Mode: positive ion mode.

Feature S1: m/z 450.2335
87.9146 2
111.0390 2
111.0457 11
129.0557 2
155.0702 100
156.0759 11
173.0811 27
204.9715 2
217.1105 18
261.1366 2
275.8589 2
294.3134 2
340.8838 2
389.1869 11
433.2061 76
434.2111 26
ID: [M+NH4]+ of C20H32O10, probably 1,4,7,14,17,20-hexaoxacyclohexacosane-8,13,21,26-tetrone, O=C1CCCCC(=O)OCCOCCOC(=O)CCCCC(=O)OCCOCCO1. It comes off at 1.1 min.
Peak formulas, by exact mass: 111.0457 C6H7O2+ | 155.0702 C8H11O3+ | 173.0811 C8H13O4+ | 217.1105 C13H15NO2+• | 433.2061 C20H33O10+ (NH3 lost)
Ranked candidates for C20H32O10 [M+NH4]+: 1,4,7,14,17,20-hexaoxacyclohexacosane-8,13,21,26-tetrone, O=C1CCCCC(=O)OCCOCCOC(=O)CCCCC(=O)OCCOCCO1: 73% | not listed: 27%

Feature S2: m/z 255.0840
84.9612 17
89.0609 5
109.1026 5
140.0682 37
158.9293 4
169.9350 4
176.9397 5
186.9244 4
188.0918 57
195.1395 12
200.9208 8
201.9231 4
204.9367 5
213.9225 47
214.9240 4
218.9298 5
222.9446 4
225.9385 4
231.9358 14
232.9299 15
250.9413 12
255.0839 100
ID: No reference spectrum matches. Formula: undetermined. Low-mass fragments fit 89.0609 C4H9O2+. It comes off at 1.1 min.

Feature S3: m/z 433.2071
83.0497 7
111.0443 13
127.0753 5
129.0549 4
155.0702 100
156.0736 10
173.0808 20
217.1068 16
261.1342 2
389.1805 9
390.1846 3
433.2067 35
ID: Tentatively 1,4,7,14,17,20-hexaoxacyclohexacosane-8,13,21,26-tetrone, O=C1CCCCC(=O)OCCOCCOC(=O)CCCCC(=O)OCCOCCO1 (C20H32O10, [M+H]+). It comes off at 1.1 min.
Peak formulas, by exact mass: 83.0497 C5H7O+ | 111.0443 C6H7O2+ | 127.0753 C7H11O2+ | 155.0702 C8H11O3+ | 173.0808 C8H13O4+ | 217.1068 C10H17O5+ | 389.1805 C18H29O9+ (C2H4O lost) | 433.2067 C20H33O10+ precursor
Ranked candidates for C20H32O10 [M+H]+: 1,4,7,14,17,20-hexaoxacyclohexacosane-8,13,21,26-tetrone, O=C1CCCCC(=O)OCCOCCOC(=O)CCCCC(=O)OCCOCCO1: 67% | not listed: 33%

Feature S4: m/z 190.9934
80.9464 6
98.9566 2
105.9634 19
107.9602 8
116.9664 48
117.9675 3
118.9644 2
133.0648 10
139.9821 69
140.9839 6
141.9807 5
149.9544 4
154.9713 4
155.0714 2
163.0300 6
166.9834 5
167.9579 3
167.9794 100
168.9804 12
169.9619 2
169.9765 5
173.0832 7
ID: Reads as inorganic or metal-containing ion. It comes off at 1.1 min.

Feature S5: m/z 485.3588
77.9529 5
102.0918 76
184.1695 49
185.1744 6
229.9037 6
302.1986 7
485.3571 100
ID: Tentatively CC1(C)CC(OC(=O)CCC(=O)OC2CC(C)(C)N(CCO)C(C)(C)C2)CC(C)(C)N1CCO (C26H48N2O6, [M+H]+). A better scan would help confirm this. It comes off at 1.1 min.
Peak formulas, by exact mass: 102.0918 C5H12NO+ | 184.1695 C11H22NO+ | 302.1986 C15H28NO5+ (C11H21NO lost) | 485.3571 C26H49N2O6+ precursor
Ranked candidates for C26H48N2O6 [M+H]+: CC1(C)CC(OC(=O)CCC(=O)OC2CC(C)(C)N(CCO)C(C)(C)C2)CC(C)(C)N1CCO: 67% | CCON1C(C)(C)CC(OC(=O)CCC(=O)OC2CC(C)(C)N(OCC)C(C)(C)C2)CC1(C)C: 4% | not listed: 29%

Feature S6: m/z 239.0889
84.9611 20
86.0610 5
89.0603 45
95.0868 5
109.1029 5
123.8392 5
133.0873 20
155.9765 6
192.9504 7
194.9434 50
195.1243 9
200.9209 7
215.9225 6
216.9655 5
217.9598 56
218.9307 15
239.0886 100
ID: Tentative composition C10H16NaO5+. Another ion of the same compound would help confirm this. It comes off at 1.1 min.

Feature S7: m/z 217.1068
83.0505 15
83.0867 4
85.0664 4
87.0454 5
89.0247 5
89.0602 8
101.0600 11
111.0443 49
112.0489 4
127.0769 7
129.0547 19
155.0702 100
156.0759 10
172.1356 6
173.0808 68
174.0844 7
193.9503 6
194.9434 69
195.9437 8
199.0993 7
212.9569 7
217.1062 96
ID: Tentatively Lactone G (AA-DEG), O=C1CCCCC(=O)OCCOCCO1 (C10H16O5, [M+H]+). A better scan would help confirm this. It comes off at 1.1 min.
Peak formulas, by exact mass: 83.0505 C5H7O+ (C5H10O4 lost) | 87.0454 C4H7O2+ (C6H10O3 lost) | 89.0247 C3H5O3+ (C7H12O2 lost) | 89.0602 C4H9O2+ (C6H8O3 lost) | 101.0600 C5H9O2+ (C5H8O3 lost) | 111.0443 C6H7O2+ (C4H10O3 lost) | 127.0769 C7H11O2+ (C3H6O3 lost) | 129.0547 C6H9O3+ (C4H8O2 lost) | 155.0702 C8H11O3+ (C2H6O2 lost) | 173.0808 C8H13O4+ (C2H4O lost) | 217.1062 C10H17O5+ precursor
Ranked candidates for C10H16O5 [M+H]+: Lactone G (AA-DEG), O=C1CCCCC(=O)OCCOCCO1: 58% | not listed: 42%

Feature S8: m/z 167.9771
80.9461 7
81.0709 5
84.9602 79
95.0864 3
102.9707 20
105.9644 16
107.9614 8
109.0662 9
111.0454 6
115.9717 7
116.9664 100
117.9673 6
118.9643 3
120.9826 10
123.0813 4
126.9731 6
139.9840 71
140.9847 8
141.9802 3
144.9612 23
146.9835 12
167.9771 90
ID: Reads as inorganic or metal-containing ion. It comes off at 1.2 min.

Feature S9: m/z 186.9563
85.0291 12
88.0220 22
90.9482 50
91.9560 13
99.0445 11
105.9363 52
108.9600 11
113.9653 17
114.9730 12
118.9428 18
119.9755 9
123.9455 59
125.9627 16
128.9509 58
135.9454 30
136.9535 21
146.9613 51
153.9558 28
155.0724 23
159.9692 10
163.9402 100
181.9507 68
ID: Reads as inorganic or metal-containing ion. It comes off at 1.2 min.

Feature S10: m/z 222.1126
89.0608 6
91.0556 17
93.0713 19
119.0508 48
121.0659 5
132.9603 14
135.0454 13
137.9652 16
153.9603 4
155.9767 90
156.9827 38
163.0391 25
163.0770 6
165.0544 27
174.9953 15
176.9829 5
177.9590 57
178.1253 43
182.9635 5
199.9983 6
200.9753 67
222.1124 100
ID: The ion is C12H16NO3+. Some main peaks are unassigned, so the spectrum may be mixed. It comes off at 1.2 min.

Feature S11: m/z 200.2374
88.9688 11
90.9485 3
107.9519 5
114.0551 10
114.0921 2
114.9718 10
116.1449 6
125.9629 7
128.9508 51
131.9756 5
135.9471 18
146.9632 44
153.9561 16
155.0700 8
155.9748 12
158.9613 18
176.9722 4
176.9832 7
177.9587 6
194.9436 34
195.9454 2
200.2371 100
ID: Tentative composition C13H30N+. A better scan would help confirm this. Some main peaks are unassigned, so the spectrum may be mixed. It comes off at 1.2 min.

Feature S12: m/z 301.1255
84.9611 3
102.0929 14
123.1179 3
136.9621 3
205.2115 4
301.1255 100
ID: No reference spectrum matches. Formula: undetermined. Low-mass fragments fit 123.1179 C9H15+, 102.0929 C5H12NO+. It comes off at 1.2 min.

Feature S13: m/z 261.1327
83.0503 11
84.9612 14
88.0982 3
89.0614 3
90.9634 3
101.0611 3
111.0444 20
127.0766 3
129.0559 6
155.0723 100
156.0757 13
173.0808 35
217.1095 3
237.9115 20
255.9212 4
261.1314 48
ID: Reads as magnesium adduct ion (MgC12H19N3O2+). It comes off at 1.2 min.

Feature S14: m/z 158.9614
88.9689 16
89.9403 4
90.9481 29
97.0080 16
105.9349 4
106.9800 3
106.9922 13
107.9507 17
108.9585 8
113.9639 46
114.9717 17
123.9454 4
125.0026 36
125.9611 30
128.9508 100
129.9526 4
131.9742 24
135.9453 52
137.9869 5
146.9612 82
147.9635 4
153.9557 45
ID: Reads as inorganic or metal-containing ion. It comes off at 1.2 min.

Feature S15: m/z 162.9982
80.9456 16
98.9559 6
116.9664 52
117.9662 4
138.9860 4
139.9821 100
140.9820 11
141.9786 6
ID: Reads as inorganic or metal-containing ion. It comes off at 1.2 min.

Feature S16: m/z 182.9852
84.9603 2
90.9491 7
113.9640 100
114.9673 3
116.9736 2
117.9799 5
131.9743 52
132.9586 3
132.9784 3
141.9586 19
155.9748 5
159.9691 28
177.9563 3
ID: Reads as inorganic or metal-containing ion. It comes off at 1.2 min.

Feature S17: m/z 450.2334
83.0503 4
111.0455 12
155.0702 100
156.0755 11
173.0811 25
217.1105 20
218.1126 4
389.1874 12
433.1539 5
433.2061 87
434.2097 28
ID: [M+NH4]+ of C20H32O10, probably 1,4,7,14,17,20-hexaoxacyclohexacosane-8,13,21,26-tetrone, O=C1CCCCC(=O)OCCOCCOC(=O)CCCCC(=O)OCCOCCO1. It comes off at 1.2 min.
Peak formulas, by exact mass: 111.0455 C6H7O2+ | 155.0702 C8H11O3+ | 173.0811 C8H13O4+ | 217.1105 C13H15NO2+• | 433.2061 C20H33O10+ (NH3 lost)
Ranked candidates for C20H32O10 [M+NH4]+: 1,4,7,14,17,20-hexaoxacyclohexacosane-8,13,21,26-tetrone, O=C1CCCCC(=O)OCCOCCOC(=O)CCCCC(=O)OCCOCCO1: 73% | not listed: 27%

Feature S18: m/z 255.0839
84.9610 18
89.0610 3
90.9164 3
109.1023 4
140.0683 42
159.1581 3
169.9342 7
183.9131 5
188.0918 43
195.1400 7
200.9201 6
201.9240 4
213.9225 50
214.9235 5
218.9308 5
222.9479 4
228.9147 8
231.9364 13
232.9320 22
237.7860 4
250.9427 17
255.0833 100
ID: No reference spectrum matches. Formula: undetermined. Low-mass fragments fit 89.0610 C4H9O2+. It comes off at 1.2 min.

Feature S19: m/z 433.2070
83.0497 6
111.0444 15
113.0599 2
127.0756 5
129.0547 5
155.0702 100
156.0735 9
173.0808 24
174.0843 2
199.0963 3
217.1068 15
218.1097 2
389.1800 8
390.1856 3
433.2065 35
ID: Tentatively 1,4,7,14,17,20-hexaoxacyclohexacosane-8,13,21,26-tetrone, O=C1CCCCC(=O)OCCOCCOC(=O)CCCCC(=O)OCCOCCO1 (C20H32O10, [M+H]+). Likely class: Carboxylic acids and derivatives. It comes off at 1.2 min.
Peak formulas, by exact mass: 83.0497 C5H7O+ | 111.0444 C6H7O2+ | 127.0756 C7H11O2+ | 129.0547 C6H9O3+ | 155.0702 C8H11O3+ | 173.0808 C8H13O4+ | 217.1068 C10H17O5+ | 389.1800 C18H29O9+ (C2H4O lost) | 433.2065 C20H33O10+ precursor
Ranked candidates for C20H32O10 [M+H]+: 1,4,7,14,17,20-hexaoxacyclohexacosane-8,13,21,26-tetrone, O=C1CCCCC(=O)OCCOCCOC(=O)CCCCC(=O)OCCOCCO1: 67% | not listed: 33%

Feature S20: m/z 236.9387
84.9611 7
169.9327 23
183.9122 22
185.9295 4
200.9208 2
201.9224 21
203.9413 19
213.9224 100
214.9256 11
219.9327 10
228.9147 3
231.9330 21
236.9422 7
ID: Reads as inorganic or metal-containing ion. It comes off at 1.2 min.

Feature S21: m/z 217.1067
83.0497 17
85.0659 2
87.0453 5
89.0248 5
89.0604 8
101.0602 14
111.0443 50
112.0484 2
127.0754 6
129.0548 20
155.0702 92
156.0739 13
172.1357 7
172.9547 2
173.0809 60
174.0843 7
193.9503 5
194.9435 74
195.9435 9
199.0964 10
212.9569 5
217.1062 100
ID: Tentatively Lactone G (AA-DEG), O=C1CCCCC(=O)OCCOCCO1 (C10H16O5, [M+H]+). A better scan would help confirm this. It comes off at 1.2 min.
Peak formulas, by exact mass: 83.0497 C5H7O+ (C5H10O4 lost) | 87.0453 C4H7O2+ (C6H10O3 lost) | 89.0248 C3H5O3+ (C7H12O2 lost) | 89.0604 C4H9O2+ (C6H8O3 lost) | 101.0602 C5H9O2+ (C5H8O3 lost) | 111.0443 C6H7O2+ (C4H10O3 lost) | 127.0754 C7H11O2+ (C3H6O3 lost) | 129.0548 C6H9O3+ (C4H8O2 lost) | 155.0702 C8H11O3+ (C2H6O2 lost) | 173.0809 C8H13O4+ (C2H4O lost) | 199.0964 C10H15O4+ (H2O lost) | 217.1062 C10H17O5+ precursor
Ranked candidates for C10H16O5 [M+H]+: Lactone G (AA-DEG), O=C1CCCCC(=O)OCCOCCO1: 58% | not listed: 42%

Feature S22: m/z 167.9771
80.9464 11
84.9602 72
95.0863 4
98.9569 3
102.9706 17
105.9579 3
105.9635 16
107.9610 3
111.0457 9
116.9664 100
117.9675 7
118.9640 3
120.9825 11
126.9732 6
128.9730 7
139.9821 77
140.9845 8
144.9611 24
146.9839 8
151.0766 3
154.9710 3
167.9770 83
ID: Reads as inorganic or metal-containing ion. It comes off at 1.2 min.

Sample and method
Sample origin: Homo sapiens
Acquired on: Q Exactive
Study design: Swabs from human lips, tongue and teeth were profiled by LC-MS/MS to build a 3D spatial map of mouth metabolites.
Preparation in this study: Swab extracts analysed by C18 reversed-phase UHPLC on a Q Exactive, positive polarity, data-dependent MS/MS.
Material: mouth swab
Method: C18 RP-UHPLC, Q Exactive, positive mode
Study: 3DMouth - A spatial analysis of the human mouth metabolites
